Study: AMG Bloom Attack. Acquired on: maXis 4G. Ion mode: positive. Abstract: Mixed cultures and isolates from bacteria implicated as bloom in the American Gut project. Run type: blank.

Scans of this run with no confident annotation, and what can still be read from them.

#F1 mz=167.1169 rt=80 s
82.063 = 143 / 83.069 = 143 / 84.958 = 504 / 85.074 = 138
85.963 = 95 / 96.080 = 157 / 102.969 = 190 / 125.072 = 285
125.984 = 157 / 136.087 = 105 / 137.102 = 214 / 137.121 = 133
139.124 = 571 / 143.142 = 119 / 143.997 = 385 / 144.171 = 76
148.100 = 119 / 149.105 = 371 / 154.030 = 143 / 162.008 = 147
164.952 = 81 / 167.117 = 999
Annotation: Tentative composition C9H15N2O+. A better scan would help confirm this.

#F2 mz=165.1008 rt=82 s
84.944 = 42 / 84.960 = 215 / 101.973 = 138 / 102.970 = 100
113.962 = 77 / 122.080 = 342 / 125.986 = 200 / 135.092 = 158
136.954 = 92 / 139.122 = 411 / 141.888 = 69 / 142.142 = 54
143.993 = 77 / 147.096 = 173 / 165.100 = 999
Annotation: Tentative composition C9H13N2O+. A better scan would help confirm this. Some main peaks are unassigned, so the spectrum may be mixed.

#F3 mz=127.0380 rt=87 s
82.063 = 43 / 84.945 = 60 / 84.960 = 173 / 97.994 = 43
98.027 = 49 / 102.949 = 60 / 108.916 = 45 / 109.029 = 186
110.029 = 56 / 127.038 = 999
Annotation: Tentative composition C6H7O3+.

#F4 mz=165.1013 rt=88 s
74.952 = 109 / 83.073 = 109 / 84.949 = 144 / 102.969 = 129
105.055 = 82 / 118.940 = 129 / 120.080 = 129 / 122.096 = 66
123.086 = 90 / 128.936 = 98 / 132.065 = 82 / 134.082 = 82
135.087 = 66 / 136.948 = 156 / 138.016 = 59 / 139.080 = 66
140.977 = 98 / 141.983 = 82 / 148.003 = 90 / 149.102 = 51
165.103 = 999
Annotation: Tentative composition C9H13N2O+. A better scan would help confirm this.

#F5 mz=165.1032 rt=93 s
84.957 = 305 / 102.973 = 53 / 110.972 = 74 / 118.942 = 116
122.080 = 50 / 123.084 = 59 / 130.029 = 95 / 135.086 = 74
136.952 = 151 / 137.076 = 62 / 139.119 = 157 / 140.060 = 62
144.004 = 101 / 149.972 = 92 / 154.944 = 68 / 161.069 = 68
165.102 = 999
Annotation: Tentative composition C9H13N2O+. A better scan would help confirm this.

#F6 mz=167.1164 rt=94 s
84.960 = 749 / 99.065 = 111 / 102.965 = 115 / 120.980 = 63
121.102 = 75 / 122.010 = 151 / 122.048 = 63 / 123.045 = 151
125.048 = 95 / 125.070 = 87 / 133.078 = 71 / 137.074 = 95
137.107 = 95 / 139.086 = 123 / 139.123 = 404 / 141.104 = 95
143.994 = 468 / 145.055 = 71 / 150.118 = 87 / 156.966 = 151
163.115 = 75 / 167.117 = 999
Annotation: Neutral losses: C3H6 to 125.070. Fragments with one fitting formula: 137.107 C8H13N2+, 121.102 C9H13+, 99.065 C3H7N4+.

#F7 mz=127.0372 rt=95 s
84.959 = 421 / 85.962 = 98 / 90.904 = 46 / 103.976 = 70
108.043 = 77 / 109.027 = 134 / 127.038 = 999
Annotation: Likely inorganic or metal-containing ion. A better scan would help confirm this. Confidence 0.66.

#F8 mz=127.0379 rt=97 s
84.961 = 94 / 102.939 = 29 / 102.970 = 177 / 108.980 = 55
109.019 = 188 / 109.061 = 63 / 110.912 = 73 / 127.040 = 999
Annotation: Tentative composition C6H7O3+. A better scan would help confirm this.
